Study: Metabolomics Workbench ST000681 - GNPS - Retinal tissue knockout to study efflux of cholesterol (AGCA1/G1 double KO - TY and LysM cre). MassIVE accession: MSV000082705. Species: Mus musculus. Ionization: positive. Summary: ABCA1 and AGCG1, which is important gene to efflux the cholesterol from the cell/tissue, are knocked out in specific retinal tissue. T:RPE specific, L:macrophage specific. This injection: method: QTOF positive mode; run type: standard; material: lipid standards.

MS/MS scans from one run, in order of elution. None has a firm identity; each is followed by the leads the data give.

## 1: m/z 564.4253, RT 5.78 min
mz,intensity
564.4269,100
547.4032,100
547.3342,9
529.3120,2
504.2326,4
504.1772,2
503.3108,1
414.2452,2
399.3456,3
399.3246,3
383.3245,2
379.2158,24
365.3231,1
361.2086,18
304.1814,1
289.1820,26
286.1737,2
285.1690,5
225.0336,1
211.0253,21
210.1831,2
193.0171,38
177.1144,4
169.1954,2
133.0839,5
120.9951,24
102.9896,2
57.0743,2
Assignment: [M+NH4]+ of C30H58O6S; a weak lead is Propanoic acid, 3,3'-sulfonylbis-, didodecyl ester, CCCCCCCCCCCCOC(=O)CCS(=O)(=O)CCC(=O)OCCCCCCCCCCCC or something close to it. Estimated probability 0.60.
Candidates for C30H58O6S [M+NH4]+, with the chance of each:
- Propanoic acid, 3,3'-sulfonylbis-, didodecyl ester, CCCCCCCCCCCCOC(=O)CCS(=O)(=O)CCC(=O)OCCCCCCCCCCCC: 60%
- other: 40%
Peak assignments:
- 120.9951 = C3H5O3S+
- 193.0171 = C6H9O5S+
- 285.1690 = C15H25O5+
- 289.1820 = C15H29O3S+
- 379.2158 = C18H35O6S+
- 547.4032 = C30H59O6S+ (loss of NH3)
- 564.4269 = C30H62NO6S+ (precursor)

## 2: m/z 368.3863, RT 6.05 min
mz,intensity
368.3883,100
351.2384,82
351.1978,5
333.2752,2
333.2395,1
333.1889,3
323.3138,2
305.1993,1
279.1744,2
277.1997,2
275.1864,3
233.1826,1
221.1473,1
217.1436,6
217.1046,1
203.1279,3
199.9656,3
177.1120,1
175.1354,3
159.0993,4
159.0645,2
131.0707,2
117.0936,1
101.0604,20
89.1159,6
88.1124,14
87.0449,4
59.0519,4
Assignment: By mass alone: 101.0604 C5H9O2+, 88.1124 C5H14N+. No formula scored well. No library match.

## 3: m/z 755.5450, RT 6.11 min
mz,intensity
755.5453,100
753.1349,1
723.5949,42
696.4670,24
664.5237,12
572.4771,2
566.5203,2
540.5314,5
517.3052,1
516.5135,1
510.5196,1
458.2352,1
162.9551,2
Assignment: Best ion formula, uncertain: C40H81KN2O6P+. This ion alone may not settle the call.
